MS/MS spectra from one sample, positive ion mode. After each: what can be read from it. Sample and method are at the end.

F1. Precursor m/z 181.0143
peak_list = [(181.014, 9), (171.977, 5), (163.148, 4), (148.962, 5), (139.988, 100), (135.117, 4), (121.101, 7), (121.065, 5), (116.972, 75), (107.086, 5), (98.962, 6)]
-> Likely inorganic or metal-containing ion. Estimated probability 0.80. tR 585 s.

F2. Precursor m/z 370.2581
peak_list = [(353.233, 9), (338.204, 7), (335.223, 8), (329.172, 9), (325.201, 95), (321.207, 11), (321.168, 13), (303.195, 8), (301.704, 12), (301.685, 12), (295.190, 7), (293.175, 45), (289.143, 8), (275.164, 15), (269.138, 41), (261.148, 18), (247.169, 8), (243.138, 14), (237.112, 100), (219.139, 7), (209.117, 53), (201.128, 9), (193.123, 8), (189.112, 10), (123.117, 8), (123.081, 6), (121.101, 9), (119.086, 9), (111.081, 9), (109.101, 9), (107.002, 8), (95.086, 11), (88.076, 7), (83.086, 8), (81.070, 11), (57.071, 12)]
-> Best ion formula, uncertain: C20H36NO5+. Another ion of the same compound would help confirm this. Estimated probability 0.67. tR 577 s.
Peak formulas, by exact mass: 57.071 = C4H9+ | 81.070 = C6H9+ | 83.086 = C6H11+ | 88.076 = C4H10NO+ | 95.086 = C7H11+ | 109.101 = C8H13+ | 111.081 = C7H11O+ | 119.086 = C9H11+ | 121.101 = C9H13+ | 123.081 = C8H11O+ | 123.117 = C9H15+ | 189.112 = C9H17O4+ | 193.123 = C12H17O2+ | 201.128 = C14H17O+ | 209.117 = C12H17O3+ | 269.138 = C14H21O5+ | 293.175 = C17H25O4+ (loss of C3H11NO) | 295.190 = C17H27O4+ (loss of C3H9NO) | 303.195 = C19H27O3+ (loss of CH9NO2) | 321.207 = C19H29O4+ (loss of CH7NO) | 325.201 = C18H29O5+ (loss of C2H7N) | 335.223 = C20H31O4+ (loss of H2O + NH3) | 353.233 = C20H33O5+ (loss of NH3)

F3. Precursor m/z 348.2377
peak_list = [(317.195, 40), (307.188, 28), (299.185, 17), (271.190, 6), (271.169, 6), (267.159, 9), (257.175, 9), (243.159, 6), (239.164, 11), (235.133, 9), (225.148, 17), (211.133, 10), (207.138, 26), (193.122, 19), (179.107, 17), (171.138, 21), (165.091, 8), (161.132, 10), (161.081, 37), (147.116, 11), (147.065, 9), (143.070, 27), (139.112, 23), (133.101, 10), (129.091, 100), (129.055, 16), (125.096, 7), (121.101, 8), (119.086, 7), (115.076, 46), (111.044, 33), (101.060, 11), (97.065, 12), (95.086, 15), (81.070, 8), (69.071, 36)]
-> Likely formula C17H30O6 ([M+NH4]+, ion C17H34NO6+). Estimated probability 0.79. tR 585 s.
Peak formulas, by exact mass: 69.071 = C5H9+ | 81.070 = C6H9+ | 95.086 = C7H11+ | 97.065 = C6H9O+ | 101.060 = C5H9O2+ | 111.044 = C6H7O2+ | 115.076 = C6H11O2+ | 119.086 = C9H11+ | 121.101 = C9H13+ | 125.096 = C8H13O+ | 129.055 = C6H9O3+ | 129.091 = C7H13O2+ | 133.101 = C10H13+ | 139.112 = C9H15O+ | 143.070 = C7H11O3+ | 147.065 = C6H11O4+ | 147.116 = C11H15+ | 161.081 = C7H13O4+ | 161.132 = C12H17+ | 165.091 = C10H13O2+ | 171.138 = C10H19O2+ | 179.107 = C11H15O2+ | 235.133 = C14H19O3+ | 239.164 = C14H23O3+ | 243.159 = C13H23O4+ | 257.175 = C14H25O4+ (loss of C3H9NO2) | 267.159 = C15H23O4+ (loss of C2H11NO2) | 271.190 = C15H27O4+ (loss of C2H7NO2)

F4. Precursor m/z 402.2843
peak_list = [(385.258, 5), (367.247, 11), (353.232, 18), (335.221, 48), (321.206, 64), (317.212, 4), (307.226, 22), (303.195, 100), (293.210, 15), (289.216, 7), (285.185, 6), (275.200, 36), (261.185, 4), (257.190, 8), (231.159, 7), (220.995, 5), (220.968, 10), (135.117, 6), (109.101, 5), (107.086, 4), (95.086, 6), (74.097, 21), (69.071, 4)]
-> The ion is C21H40NO6+. tR 589 s.

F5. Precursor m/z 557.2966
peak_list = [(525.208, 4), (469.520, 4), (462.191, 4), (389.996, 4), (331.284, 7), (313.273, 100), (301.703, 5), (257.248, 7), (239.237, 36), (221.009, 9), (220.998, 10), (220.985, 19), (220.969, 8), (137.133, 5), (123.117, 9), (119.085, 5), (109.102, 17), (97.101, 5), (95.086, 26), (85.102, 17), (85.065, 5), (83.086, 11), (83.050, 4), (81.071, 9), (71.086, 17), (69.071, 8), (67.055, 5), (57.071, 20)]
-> Likely the lipid SQMG 16:0 (C25H48O11S, [M+H]+). Estimated probability 0.71. tR 586 s.
Peak formulas, by exact mass: 57.071 = C4H9+ | 67.055 = C5H7+ | 69.071 = C5H9+ | 71.086 = C5H11+ | 81.071 = C6H9+ | 83.050 = C5H7O+ | 83.086 = C6H11+ | 85.065 = C5H9O+ | 85.102 = C6H13+ | 95.086 = C7H11+ | 97.101 = C7H13+ | 109.102 = C8H13+ | 119.085 = C9H11+ | 123.117 = C9H15+ | 137.133 = C10H17+ | 239.237 = C16H31O+ | 257.248 = C16H33O2+ | 313.273 = C19H37O3+

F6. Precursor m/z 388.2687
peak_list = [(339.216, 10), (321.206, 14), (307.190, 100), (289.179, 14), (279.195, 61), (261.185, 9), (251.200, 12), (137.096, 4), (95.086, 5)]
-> Likely formula C20H34O6 ([M+NH4]+, ion C20H38NO6+). tR 580 s.

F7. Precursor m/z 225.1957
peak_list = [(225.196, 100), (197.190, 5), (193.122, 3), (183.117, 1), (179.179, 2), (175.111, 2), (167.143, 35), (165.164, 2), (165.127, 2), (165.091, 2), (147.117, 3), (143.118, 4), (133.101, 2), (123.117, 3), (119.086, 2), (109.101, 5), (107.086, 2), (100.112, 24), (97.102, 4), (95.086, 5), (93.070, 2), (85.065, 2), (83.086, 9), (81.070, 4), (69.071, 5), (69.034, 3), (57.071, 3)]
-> Likely formula C13H24N2O ([M+H]+, ion C13H25N2O+). A better scan would help confirm this. Estimated probability 0.89. tR 584 s.
Peak formulas, by exact mass: 57.071 = C4H9+ | 69.034 = C4H5O+ | 69.071 = C5H9+ | 81.070 = C6H9+ | 83.086 = C6H11+ | 85.065 = C5H9O+ | 93.070 = C7H9+ | 95.086 = C7H11+ | 97.102 = C7H13+ | 100.112 = C6H14N+ | 107.086 = C8H11+ | 109.101 = C8H13+ | 119.086 = C9H11+ | 123.117 = C9H15+ | 133.101 = C10H13+ (loss of C3H12N2O) | 143.118 = C7H15N2O+ (loss of C6H10) | 147.117 = C11H15+ (loss of C2H10N2O) | 165.127 = C11H17O+ (loss of C2H8N2) | 165.164 = C12H21+ (loss of CH4N2O) | 167.143 = C11H19O+ (loss of C2H6N2) | 225.196 = C13H25N2O+ (precursor)
Ranked candidates for C13H24N2O [M+H]+: Dicyclohexylurea, O=C(NC1CCCCC1)NC1CCCCC1, p=0.16 | other, p=0.84

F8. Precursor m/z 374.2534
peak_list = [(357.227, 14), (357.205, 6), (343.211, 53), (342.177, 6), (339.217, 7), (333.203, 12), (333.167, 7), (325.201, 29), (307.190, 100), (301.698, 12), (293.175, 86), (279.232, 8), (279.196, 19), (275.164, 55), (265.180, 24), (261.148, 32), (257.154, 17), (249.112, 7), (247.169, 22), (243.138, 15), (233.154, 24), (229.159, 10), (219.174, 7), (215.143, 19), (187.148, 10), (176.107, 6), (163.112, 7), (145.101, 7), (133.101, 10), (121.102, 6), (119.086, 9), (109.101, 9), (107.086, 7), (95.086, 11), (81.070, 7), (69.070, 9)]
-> Likely formula C19H32O6 ([M+NH4]+, ion C19H36NO6+). Estimated probability 0.98. tR 586 s.
Peak formulas, by exact mass: 69.070 = C5H9+ | 81.070 = C6H9+ | 95.086 = C7H11+ | 107.086 = C8H11+ | 109.101 = C8H13+ | 119.086 = C9H11+ | 121.102 = C9H13+ | 133.101 = C10H13+ | 145.101 = C11H13+ | 163.112 = C11H15O+ | 176.107 = C11H14NO+ | 187.148 = C14H19+ | 229.159 = C16H21O+ | 243.138 = C16H19O2+ | 247.169 = C16H23O2+ | 257.154 = C17H21O2+ | 261.148 = C16H21O3+ | 265.180 = C16H25O3+ | 275.164 = C17H23O3+ (loss of C2H13NO3) | 279.196 = C17H27O3+ (loss of C2H9NO3) | 279.232 = C18H31O2+ (loss of CH5NO4) | 293.175 = C17H25O4+ (loss of C2H11NO2) | 325.201 = C18H29O5+ (loss of CH7NO) | 339.217 = C19H31O5+ (loss of H2O + NH3) | 343.211 = C18H31O6+ (loss of CH5N) | 357.227 = C19H33O6+ (loss of NH3)

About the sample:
Organism listed for the study: Synechococcus and Environmental
Instrument: Q-Exactive HF
Preparation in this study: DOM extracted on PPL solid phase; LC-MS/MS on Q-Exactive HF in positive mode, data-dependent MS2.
Study design: An interlaboratory comparison of dissolved organic matter (DOM) samples analysed by LC-MS/MS in one lab. Samples include environmental and Synechococcus-derived DOM extracts, with dilution or mixing series, plus blanks and a QC mix.
Method: Q-Exactive HF, positive mode, MS2
Study: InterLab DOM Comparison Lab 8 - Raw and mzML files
